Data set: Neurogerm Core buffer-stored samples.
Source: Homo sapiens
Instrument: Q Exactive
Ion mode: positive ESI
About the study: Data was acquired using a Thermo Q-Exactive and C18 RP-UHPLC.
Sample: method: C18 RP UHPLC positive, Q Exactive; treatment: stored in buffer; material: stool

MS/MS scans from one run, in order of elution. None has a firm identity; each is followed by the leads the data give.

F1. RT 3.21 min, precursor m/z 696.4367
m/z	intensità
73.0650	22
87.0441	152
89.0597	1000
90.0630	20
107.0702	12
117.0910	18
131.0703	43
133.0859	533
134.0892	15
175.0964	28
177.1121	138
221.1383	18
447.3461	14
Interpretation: [M+NH4]+ of C30H62O16, probably HO-PEG15-OH, OCCOCCOCCOCCOCCOCCOCCOCCOCCOCCOCCOCCOCCOCCOCCO. Likely class: Organooxygen compounds.
Candidates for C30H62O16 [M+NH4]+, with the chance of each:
- HO-PEG15-OH, OCCOCCOCCOCCOCCOCCOCCOCCOCCOCCOCCOCCOCCOCCOCCO, p=0.89
- other, p=0.11
Peaks:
- m/z 87.0441 C4H7O2+
- m/z 89.0597 C4H9O2+
- m/z 131.0703 C6H11O3+
- m/z 133.0859 C6H13O3+
- m/z 177.1121 C8H17O4+

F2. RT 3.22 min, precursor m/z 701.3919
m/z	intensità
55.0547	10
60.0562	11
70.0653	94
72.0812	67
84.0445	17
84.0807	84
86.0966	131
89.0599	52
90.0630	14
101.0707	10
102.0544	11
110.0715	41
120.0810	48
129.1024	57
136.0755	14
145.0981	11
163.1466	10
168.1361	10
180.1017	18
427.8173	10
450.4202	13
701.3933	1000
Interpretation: By mass alone: 129.1024 C6H13N2O+, 120.0810 C8H10N+, 102.0544 C4H8NO2+, 101.0707 C4H9N2O+, 89.0599 C4H9O2+, 86.0966 C5H12N+, 84.0807 C5H10N+, 84.0445 C4H6NO+, 72.0812 C4H10N+, 70.0653 C4H8N+, 55.0547 C4H7+.

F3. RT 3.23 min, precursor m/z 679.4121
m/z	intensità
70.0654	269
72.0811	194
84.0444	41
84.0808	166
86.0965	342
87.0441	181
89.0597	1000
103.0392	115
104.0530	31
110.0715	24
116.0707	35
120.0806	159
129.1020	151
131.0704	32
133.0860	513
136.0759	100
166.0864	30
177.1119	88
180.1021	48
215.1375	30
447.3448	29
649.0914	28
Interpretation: By mass alone: 136.0759 C8H10NO+, 133.0860 C6H13O3+, 120.0806 C8H10N+, 103.0392 C4H7O3+, 89.0597 C4H9O2+, 87.0441 C4H7O2+, 86.0965 C5H12N+, 84.0808 C5H10N+, 72.0811 C4H10N+, 70.0654 C4H8N+.

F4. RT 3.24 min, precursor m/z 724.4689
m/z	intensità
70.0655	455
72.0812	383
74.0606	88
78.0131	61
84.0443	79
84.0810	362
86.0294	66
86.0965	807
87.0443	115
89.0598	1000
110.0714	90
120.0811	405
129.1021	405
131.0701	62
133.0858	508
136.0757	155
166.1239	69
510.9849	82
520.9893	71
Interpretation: By mass alone: 136.0757 C8H10NO+, 120.0811 C8H10N+, 89.0598 C4H9O2+, 87.0443 C4H7O2+, 86.0965 C5H12N+, 84.0810 C5H10N+, 84.0443 C4H6NO+, 74.0606 C3H8NO+, 72.0812 C4H10N+, 70.0655 C4H8N+.

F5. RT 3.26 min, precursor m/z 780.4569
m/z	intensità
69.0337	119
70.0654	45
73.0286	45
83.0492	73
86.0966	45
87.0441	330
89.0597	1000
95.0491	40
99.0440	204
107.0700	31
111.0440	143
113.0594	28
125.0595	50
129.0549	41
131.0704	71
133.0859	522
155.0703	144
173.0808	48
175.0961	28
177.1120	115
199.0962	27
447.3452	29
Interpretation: By mass alone: 155.0703 C8H11O3+, 133.0859 C6H13O3+, 131.0704 C6H11O3+, 111.0440 C6H7O2+, 89.0597 C4H9O2+, 87.0441 C4H7O2+, 83.0492 C5H7O+, 69.0337 C4H5O+.

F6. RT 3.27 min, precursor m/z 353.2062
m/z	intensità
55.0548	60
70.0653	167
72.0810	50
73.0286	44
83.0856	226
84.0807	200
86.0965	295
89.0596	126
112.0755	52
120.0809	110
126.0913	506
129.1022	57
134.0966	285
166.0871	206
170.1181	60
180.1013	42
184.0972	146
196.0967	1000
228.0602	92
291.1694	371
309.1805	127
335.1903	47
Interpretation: Formula candidates: C18H29N2O5+ (94% of fragment height). If C18H29N2O5+: fragment formulas: 309.1805 C16H25N2O4+, 291.1694 C16H23N2O3+, 196.0967 C10H14NO3+, 184.0972 C9H14NO3+, 180.1013 C10H14NO2+, 170.1181 C9H16NO2+, 166.0871 C9H12NO2+, 134.0966 C9H12N+, 129.1022 C6H13N2O+, 126.0913 C7H12NO+, 120.0809 C8H10N+, 112.0755 C6H10NO+, 86.0965 C5H12N+, 84.0807 C5H10N+, 83.0856 C6H11+, 73.0286 C3H5O2+, 72.0810 C4H10N+, 70.0653 C4H8N+, 55.0548 C4H7+.

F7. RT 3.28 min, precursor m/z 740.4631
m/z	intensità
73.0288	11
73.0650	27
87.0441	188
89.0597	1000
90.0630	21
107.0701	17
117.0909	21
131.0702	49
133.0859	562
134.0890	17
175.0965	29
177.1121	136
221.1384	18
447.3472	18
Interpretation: [M+NH4]+ of C32H66O17, probably HO-PEG16-OH, OCCOCCOCCOCCOCCOCCOCCOCCOCCOCCOCCOCCOCCOCCOCCOCCO. Likely class: Organooxygen compounds.
Candidates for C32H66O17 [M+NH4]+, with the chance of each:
- HO-PEG16-OH, OCCOCCOCCOCCOCCOCCOCCOCCOCCOCCOCCOCCOCCOCCOCCOCCO, p=0.84
- other, p=0.16
Peaks:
- m/z 87.0441 C4H7O2+
- m/z 89.0597 C4H9O2+
- m/z 131.0702 C6H11O3+
- m/z 133.0859 C6H13O3+
- m/z 177.1121 C8H17O4+

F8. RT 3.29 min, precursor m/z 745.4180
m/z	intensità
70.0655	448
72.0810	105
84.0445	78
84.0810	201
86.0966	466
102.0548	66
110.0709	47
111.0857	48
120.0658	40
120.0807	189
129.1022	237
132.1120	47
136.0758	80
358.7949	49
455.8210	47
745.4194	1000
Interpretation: By mass alone: 136.0758 C8H10NO+, 129.1022 C6H13N2O+, 120.0807 C8H10N+, 120.0658 C4H10NO3+, 110.0709 C5H8N3+, 102.0548 C4H8NO2+, 86.0966 C5H12N+, 84.0810 C5H10N+, 84.0445 C4H6NO+, 72.0810 C4H10N+, 70.0655 C4H8N+.

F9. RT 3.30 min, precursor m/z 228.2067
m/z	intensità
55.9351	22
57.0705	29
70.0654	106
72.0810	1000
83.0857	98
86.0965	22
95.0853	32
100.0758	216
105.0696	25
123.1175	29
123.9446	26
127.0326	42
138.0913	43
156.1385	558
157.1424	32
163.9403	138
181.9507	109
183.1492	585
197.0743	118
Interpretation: Ion formula probably C12H26N3O+.
Peaks:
- m/z 70.0654 C4H8N+
- m/z 72.0810 C4H10N+
- m/z 83.0857 C6H11+
- m/z 100.0758 C5H10NO+
- m/z 156.1385 C9H18NO+ (loss of C3H8N2)
- m/z 183.1492 C10H19N2O+ (loss of C2H7N)

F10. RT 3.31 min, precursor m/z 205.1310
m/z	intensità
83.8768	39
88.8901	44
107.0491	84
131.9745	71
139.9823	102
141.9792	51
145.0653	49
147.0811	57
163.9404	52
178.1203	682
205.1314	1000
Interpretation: Composition C10H18N2NaO+; not identified further. This scan alone may not settle the call.
Peaks:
- m/z 107.0491 C7H7O+ (loss of C3H11N2Na)
- m/z 178.1203 C9H17NNaO+ (loss of HCN)
- m/z 205.1314 C10H18N2NaO+ (precursor)

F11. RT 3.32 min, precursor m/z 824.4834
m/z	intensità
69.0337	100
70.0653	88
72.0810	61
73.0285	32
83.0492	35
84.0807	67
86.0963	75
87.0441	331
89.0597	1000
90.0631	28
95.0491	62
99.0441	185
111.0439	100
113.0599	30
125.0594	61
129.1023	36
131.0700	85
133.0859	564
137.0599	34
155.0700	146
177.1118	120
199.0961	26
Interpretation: Ion formula probably C36H74NO19+.
Candidates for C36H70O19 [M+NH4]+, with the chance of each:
- OCCOCCOCCOCCOCCOCCOCCOCCOC1COC2C(OCCOCCOCCOCCOCCOCCOCCO)COC12 (in silico), p=0.09
- OCCOCCOCCOCCOCCOCCOCCOCCOCCOC1COC2C(OCCOCCOCCOCCOCCOCCO)COC12 (in silico), p=0.03
- other, p=0.88
Peaks:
- m/z 69.0337 C4H5O+
- m/z 87.0441 C4H7O2+
- m/z 89.0597 C4H9O2+
- m/z 95.0491 C6H7O+
- m/z 99.0441 C5H7O2+
- m/z 111.0439 C6H7O2+
- m/z 125.0594 C7H9O2+
- m/z 131.0700 C6H11O3+
- m/z 133.0859 C6H13O3+
- m/z 155.0700 C8H11O3+
- m/z 177.1118 C8H17O4+

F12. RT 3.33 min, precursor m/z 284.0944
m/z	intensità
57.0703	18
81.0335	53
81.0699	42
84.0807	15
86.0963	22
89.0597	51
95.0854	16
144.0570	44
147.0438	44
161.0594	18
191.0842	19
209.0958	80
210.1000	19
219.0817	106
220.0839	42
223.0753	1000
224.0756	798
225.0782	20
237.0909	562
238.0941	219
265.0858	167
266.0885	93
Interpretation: Probably not a sample metabolite as such: calcium adduct ion, CaC15H18NO2+.

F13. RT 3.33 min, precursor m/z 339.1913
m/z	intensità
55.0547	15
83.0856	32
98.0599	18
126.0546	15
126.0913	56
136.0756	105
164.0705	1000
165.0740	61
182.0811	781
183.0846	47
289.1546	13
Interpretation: Formula candidates: C17H27N2O5+ (87% of fragment height). The first would be C17H26N2O5 as [M+H]+. If C17H27N2O5+: fragment formulas: 182.0811 C9H12NO3+, 164.0705 C9H10NO2+, 136.0756 C8H10NO+, 126.0913 C7H12NO+.

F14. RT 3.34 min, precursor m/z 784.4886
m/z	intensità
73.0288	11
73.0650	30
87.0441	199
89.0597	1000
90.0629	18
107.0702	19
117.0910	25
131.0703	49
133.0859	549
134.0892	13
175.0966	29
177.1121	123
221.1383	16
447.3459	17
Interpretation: [M+NH4]+ of C34H70O18, probably HO-PEG17-OH, OCCOCCOCCOCCOCCOCCOCCOCCOCCOCCOCCOCCOCCOCCOCCOCCOCCO. Likely class: Organooxygen compounds.
Candidates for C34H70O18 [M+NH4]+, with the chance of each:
- HO-PEG17-OH, OCCOCCOCCOCCOCCOCCOCCOCCOCCOCCOCCOCCOCCOCCOCCOCCOCCO, p=0.87
- other, p=0.13
Peaks:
- m/z 87.0441 C4H7O2+
- m/z 89.0597 C4H9O2+
- m/z 131.0703 C6H11O3+
- m/z 133.0859 C6H13O3+
- m/z 177.1121 C8H17O4+

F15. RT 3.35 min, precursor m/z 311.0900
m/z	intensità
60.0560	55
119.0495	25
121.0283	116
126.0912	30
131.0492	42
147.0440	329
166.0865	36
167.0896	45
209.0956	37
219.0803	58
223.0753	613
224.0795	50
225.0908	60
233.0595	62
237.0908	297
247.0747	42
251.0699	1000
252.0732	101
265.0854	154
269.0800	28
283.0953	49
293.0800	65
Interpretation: C18H15O5+; most likely C18H14O5 as [M+H]+. No structure assigned.
Peaks:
- m/z 121.0283 C7H5O2+
- m/z 131.0492 C9H7O+
- m/z 147.0440 C9H7O2+
- m/z 219.0803 C16H11O+ (loss of C2H4O4)
- m/z 223.0753 C15H11O2+ (loss of C3H4O3)
- m/z 225.0908 C15H13O2+ (loss of C3H2O3)
- m/z 233.0595 C16H9O2+ (loss of C2H6O3)
- m/z 237.0908 C16H13O2+ (loss of C2H2O3)
- m/z 247.0747 C17H11O2+ (loss of CH2O2 + H2O)
- m/z 251.0699 C16H11O3+ (loss of C2H4O2)
- m/z 265.0854 C17H13O3+ (loss of CH2O2)
- m/z 283.0953 C17H15O4+ (loss of CO)
- m/z 293.0800 C18H13O4+ (loss of H2O)

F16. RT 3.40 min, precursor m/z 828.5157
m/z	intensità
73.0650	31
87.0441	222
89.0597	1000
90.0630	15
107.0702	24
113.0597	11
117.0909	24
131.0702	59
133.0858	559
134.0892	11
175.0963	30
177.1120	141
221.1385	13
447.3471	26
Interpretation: [M+NH4]+ of C36H74O19, probably OCCOCCOCCOCCOCCOCCOCCOCCOCCOCCOCCOCCOCCOCCOCCOCCOCCOCCO. Likely class: Organooxygen compounds.
Candidates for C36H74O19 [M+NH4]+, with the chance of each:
- OCCOCCOCCOCCOCCOCCOCCOCCOCCOCCOCCOCCOCCOCCOCCOCCOCCOCCO, p=0.70
- other, p=0.30
Peaks:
- m/z 87.0441 C4H7O2+
- m/z 89.0597 C4H9O2+
- m/z 131.0702 C6H11O3+
- m/z 133.0858 C6H13O3+
- m/z 177.1120 C8H17O4+

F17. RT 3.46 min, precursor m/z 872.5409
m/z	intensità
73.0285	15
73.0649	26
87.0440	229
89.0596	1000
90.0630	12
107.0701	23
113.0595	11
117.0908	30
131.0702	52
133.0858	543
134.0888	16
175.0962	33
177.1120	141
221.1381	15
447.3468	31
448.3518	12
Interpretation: [M+NH4]+ of C38H78O20, probably OCCOCCOCCOCCOCCOCCOCCOCCOCCOCCOCCOCCOCCOCCOCCOCCOCCOCCOCCO.
Candidates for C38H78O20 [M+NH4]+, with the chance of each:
- OCCOCCOCCOCCOCCOCCOCCOCCOCCOCCOCCOCCOCCOCCOCCOCCOCCOCCOCCO, p=0.73
- other, p=0.27
Peaks:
- m/z 87.0440 C4H7O2+
- m/z 89.0596 C4H9O2+
- m/z 131.0702 C6H11O3+
- m/z 133.0858 C6H13O3+
- m/z 177.1120 C8H17O4+

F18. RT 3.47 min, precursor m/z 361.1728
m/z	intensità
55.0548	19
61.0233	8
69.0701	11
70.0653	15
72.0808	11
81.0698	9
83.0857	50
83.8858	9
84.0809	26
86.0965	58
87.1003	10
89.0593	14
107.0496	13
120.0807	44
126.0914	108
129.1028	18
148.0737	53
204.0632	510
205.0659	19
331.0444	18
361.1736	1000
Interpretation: Ion formula probably C17H26N2NaO5+. This ion alone may not settle the call.
Peaks:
- m/z 83.0857 C6H11+
- m/z 84.0809 C5H10N+
- m/z 86.0965 C5H12N+
- m/z 120.0807 C8H10N+
- m/z 126.0914 C7H12NO+
- m/z 148.0737 C7H11NNaO+
- m/z 204.0632 C9H11NNaO3+
- m/z 361.1736 C17H26N2NaO5+ (precursor)

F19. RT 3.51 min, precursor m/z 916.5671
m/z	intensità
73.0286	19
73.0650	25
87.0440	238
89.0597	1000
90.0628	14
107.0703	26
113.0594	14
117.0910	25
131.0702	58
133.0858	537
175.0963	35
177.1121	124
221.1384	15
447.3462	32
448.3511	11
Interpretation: [M+NH4]+ of C40H82O21, probably OCCOCCOCCOCCOCCOCCOCCOCCOCCOCCOCCOCCOCCOCCOCCOCCOCCOCCOCCOCCO. Likely class: Organooxygen compounds.
Candidates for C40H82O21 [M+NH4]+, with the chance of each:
- OCCOCCOCCOCCOCCOCCOCCOCCOCCOCCOCCOCCOCCOCCOCCOCCOCCOCCOCCOCCO, p=0.77
- other, p=0.23
Peaks:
- m/z 87.0440 C4H7O2+
- m/z 89.0597 C4H9O2+
- m/z 131.0702 C6H11O3+
- m/z 133.0858 C6H13O3+
- m/z 177.1121 C8H17O4+

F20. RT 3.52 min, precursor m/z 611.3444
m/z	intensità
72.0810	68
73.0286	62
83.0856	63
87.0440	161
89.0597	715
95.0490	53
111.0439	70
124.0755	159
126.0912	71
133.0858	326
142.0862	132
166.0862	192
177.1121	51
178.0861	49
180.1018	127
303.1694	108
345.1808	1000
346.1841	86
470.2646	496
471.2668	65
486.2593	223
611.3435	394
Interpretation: C33H47N4O7+; most likely C33H46N4O7 as [M+H]+. No structure assigned.
Candidates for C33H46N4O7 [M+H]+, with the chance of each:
- CCC1C(C=C2NC(Cc3[nH]c(CC4NC(=O)C(C(C)O)=C4C)c(C)c3CCC(=O)O)=C(CCC(=O)O)C2C)NC(=O)C1C, p=0.09
- CCC1C(CC2=NC(Cc3[nH]c(CC4NC(=O)C(CCO)=C4C)c(C)c3CCC(=O)O)C(CCC(=O)O)=C2C)NC(=O)C1C (in silico), p=0.07
- CCC1=C(C)C(Cc2[nH]c(Cc3[nH]c(CC4NC(=O)C(C)C4CCO)c(C)c3CCC(=O)O)c(CCC(=O)O)c2C)NC1=O (in silico), p=0.04
- other, p=0.80
Peaks:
- m/z 72.0810 C4H10N+
- m/z 73.0286 C3H5O2+
- m/z 83.0856 C6H11+
- m/z 87.0440 C4H7O2+
- m/z 95.0490 C6H7O+
- m/z 111.0439 C6H7O2+
- m/z 124.0755 C7H10NO+
- m/z 126.0912 C7H12NO+
- m/z 142.0862 C7H12NO2+
- m/z 166.0862 C9H12NO2+
- m/z 178.0861 C10H12NO2+
- m/z 180.1018 C10H14NO2+
- m/z 303.1694 C17H23N2O3+
- m/z 345.1808 C19H25N2O4+
- m/z 470.2646 C26H36N3O5+
- m/z 486.2593 C26H36N3O6+
- m/z 611.3435 C33H47N4O7+ (precursor)

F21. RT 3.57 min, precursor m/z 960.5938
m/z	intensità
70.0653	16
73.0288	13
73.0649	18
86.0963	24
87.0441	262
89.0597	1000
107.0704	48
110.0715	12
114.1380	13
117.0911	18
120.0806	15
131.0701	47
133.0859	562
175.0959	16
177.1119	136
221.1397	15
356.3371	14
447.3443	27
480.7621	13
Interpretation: [M+NH4]+ of C42H86O22, probably OCCOCCOCCOCCOCCOCCOCCOCCOCCOCCOCCOCCOCCOCCOCCOCCOCCOCCOCCOCCOCCO.
Candidates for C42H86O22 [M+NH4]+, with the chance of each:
- OCCOCCOCCOCCOCCOCCOCCOCCOCCOCCOCCOCCOCCOCCOCCOCCOCCOCCOCCOCCOCCO, p=0.77
- other, p=0.23
Peaks:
- m/z 87.0441 C4H7O2+
- m/z 89.0597 C4H9O2+
- m/z 107.0704 C4H11O3+
- m/z 131.0701 C6H11O3+
- m/z 133.0859 C6H13O3+
- m/z 177.1119 C8H17O4+

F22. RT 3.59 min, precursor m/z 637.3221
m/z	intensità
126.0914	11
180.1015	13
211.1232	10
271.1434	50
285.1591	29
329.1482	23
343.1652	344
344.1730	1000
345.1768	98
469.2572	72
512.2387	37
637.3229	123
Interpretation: C34H45N4O8+; most likely C17H22N2O4 as [2M+H]+. No structure assigned. This ion alone may not settle the call.
Peaks:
- m/z 271.1434 C16H19N2O2+
- m/z 343.1652 C19H23N2O4+
- m/z 344.1730 C19H24N2O4+•
- m/z 469.2572 C28H37O6+
- m/z 637.3229 C34H45N4O8+ (precursor)
